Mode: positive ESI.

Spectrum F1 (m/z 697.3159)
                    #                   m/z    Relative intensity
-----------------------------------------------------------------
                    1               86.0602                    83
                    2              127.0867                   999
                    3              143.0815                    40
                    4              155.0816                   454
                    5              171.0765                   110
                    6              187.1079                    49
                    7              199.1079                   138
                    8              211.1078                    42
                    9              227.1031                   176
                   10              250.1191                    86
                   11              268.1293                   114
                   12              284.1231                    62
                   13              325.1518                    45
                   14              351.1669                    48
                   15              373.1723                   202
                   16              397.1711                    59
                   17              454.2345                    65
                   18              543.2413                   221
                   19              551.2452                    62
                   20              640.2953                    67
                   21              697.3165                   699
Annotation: Ion formula probably C29H45N8O12+. Estimated probability 0.66. Retention 0.8 min.
Possible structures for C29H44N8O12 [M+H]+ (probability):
- CC(NC(=O)CNC(=O)C(CCC(=O)O)NC(=O)C1CCCN1C(=O)CNC(=O)C1CC(O)CN1C(=O)C1CCCN1C(=O)CN)C(=O)O (in silico) 0.10
- something else 0.90
Peak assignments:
- 697.3165 precursor
- 640.2953 C27H42N7O11+
- 551.2452 C24H35N6O9+
- 543.2413 C22H35N6O10+
- 268.1293 C12H18N3O4+
- 250.1191 C12H16N3O3+
- 227.1031 C10H15N2O4+
- 211.1078 C10H15N2O3+
- 199.1079 C9H15N2O3+
- 187.1079 C8H15N2O3+
- 171.0765 C7H11N2O3+
- 143.0815 C6H11N2O2+
- 86.0602 C4H8NO+

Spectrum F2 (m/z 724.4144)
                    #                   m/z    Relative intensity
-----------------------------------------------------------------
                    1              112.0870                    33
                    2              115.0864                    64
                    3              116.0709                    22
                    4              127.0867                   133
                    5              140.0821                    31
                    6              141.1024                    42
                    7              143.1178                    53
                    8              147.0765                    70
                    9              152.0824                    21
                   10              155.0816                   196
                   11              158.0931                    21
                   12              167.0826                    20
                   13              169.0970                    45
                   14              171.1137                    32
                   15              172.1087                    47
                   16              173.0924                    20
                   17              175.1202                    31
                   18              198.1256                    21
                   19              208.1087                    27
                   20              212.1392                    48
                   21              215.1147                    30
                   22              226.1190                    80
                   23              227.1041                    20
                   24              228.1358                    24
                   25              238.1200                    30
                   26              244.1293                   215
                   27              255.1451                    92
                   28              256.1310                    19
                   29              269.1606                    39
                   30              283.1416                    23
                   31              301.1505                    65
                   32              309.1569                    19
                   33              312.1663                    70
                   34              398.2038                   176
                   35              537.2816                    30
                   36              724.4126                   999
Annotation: Ion formula probably C31H54N11O9+. Estimated probability 0.51. Retention 0.8 min.
Peak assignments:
- 724.4126 precursor
- 283.1416 C13H15N8+
- 256.1310 C12H14N7+
- 255.1451 C11H19N4O3+
- 244.1293 C10H18N3O4+
- 238.1200 C13H18O4+•
- 227.1041 C11H11N6+
- 226.1190 C10H16N3O3+
- 215.1147 C8H15N4O3+
- 212.1392 C10H18N3O2+
- 208.1087 C10H14N3O2+
- 173.0924 C7H13N2O3+
- 172.1087 C7H14N3O2+
- 171.1137 C8H15N2O2+
- 169.0970 C8H13N2O2+
- 167.0826 C8H11N2O2+
- 158.0931 C6H12N3O2+
- 152.0824 C7H10N3O+
- 147.0765 C5H11N2O3+
- 143.1178 C7H15N2O+
- 141.1024 C7H13N2O+
- 140.0821 C6H10N3O+
- 116.0709 C5H10NO2+
- 115.0864 C5H11N2O+
- 112.0870 C5H10N3+

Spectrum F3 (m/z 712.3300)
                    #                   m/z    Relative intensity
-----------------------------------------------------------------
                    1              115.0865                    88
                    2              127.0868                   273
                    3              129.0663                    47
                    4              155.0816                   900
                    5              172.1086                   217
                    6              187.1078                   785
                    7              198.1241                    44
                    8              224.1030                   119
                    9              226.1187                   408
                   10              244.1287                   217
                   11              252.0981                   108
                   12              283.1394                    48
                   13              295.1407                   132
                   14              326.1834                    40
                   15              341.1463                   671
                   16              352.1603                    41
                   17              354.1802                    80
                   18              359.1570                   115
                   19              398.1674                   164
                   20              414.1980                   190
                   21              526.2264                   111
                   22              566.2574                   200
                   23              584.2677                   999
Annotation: Fragments with one fitting formula: 172.1086 C7H14N3O2+, 115.0865 C5H11N2O+. Formula: undetermined. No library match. Retention 0.8 min.

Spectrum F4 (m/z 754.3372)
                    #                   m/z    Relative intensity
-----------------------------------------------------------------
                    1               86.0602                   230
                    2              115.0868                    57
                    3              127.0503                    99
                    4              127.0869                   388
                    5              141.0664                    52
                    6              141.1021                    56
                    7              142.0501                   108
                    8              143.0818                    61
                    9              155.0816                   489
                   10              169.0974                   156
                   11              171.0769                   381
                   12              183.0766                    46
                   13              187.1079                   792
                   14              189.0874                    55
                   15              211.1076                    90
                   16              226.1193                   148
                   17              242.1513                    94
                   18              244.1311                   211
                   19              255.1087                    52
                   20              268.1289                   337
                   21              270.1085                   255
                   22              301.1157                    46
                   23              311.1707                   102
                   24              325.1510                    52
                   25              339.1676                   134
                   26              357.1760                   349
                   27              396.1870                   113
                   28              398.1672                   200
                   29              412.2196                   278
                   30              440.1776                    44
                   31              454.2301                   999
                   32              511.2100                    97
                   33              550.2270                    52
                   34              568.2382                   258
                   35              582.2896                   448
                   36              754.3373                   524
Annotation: Fragments with one fitting formula: 171.0769 C7H11N2O3+, 169.0974 C8H13N2O2+, 143.0818 C6H11N2O2+, 142.0501 C6H8NO3+, 141.1021 C7H13N2O+, 141.0664 C6H9N2O2+, 127.0503 C5H7N2O2+, 115.0868 C5H11N2O+, 86.0602 C4H8NO+. Formula: undetermined. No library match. Retention 0.9 min.

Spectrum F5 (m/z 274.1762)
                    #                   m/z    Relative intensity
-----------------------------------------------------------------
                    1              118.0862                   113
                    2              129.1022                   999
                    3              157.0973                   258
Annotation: Tentatively Gly-Val-Val, CC(C)C(NC(=O)C(NC(=O)CN)C(C)C)C(=O)O or a related isomer (C12H23N3O4, [M+H]+). Estimated probability 0.63. Retention 0.9 min.
Possible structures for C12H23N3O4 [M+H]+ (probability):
- Gly-Val-Val, CC(C)C(NC(=O)C(NC(=O)CN)C(C)C)C(=O)O 0.63
- something else 0.37
Peak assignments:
- 157.0973 C7H13N2O2+
- 129.1022 C6H13N2O+
- 118.0862 C5H12NO2+

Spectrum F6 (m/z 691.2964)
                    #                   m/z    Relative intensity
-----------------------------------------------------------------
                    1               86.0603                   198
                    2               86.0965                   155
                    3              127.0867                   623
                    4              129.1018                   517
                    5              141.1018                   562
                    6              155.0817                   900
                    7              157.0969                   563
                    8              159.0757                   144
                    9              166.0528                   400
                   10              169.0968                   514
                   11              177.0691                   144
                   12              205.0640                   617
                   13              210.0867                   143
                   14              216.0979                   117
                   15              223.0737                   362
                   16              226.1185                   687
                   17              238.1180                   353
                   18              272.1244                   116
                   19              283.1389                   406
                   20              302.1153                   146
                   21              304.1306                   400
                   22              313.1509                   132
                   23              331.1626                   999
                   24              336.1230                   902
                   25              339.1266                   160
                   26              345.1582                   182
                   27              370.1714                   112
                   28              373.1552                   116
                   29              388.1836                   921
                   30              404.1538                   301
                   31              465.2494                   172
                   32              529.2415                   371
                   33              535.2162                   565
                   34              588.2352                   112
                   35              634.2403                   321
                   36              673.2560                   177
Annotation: Fragments with one fitting formula: 157.0969 C7H13N2O2+, 86.0965 C5H12N+, 86.0603 C4H8NO+. Often a marker: 86.0965 (leucine or isoleucine immonium); isomers are possible. Formula: undetermined. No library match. Retention 0.9 min.

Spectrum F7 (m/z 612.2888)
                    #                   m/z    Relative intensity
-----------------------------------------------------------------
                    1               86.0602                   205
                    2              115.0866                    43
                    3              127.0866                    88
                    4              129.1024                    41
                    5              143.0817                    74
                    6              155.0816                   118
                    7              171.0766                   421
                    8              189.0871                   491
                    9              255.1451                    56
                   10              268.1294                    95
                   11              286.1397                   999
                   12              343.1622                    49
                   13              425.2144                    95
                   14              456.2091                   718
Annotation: Fragments with one fitting formula: 171.0766 C7H11N2O3+, 143.0817 C6H11N2O2+, 86.0602 C4H8NO+. Formula: undetermined. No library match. Retention 1.0 min.

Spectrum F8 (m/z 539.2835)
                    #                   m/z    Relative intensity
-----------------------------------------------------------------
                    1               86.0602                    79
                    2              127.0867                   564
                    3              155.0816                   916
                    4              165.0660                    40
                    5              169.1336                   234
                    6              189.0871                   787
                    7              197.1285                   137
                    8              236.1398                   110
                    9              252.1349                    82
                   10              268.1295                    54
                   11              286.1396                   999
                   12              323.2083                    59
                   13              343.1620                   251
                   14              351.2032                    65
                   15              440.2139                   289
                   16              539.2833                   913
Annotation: Ion formula probably C24H39N6O8+. Estimated probability 0.61. Retention 1.0 min.
Peak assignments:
- 539.2833 precursor
- 440.2139 C19H30N5O7+
- 351.2032 C17H27N4O4+
- 343.1620 C14H23N4O6+
- 323.2083 C16H27N4O3+
- 286.1396 C12H20N3O5+
- 268.1295 C12H18N3O4+
- 252.1349 C12H18N3O3+
- 236.1398 C12H18N3O2+
- 197.1285 C10H17N2O2+
- 189.0871 C7H13N2O4+
- 169.1336 C9H17N2O+
- 165.0660 C8H9N2O2+
- 86.0602 C4H8NO+

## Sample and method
Source: Pseudomonas sp. 1606 and Bacillus
Mass spectrometer: Q Exactive
Preparation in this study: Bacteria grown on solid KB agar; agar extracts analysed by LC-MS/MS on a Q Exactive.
Sample: time: 24 h; strain: FZB42
Title: Pseud Bac interaction
Keywords: Bacterial interactions
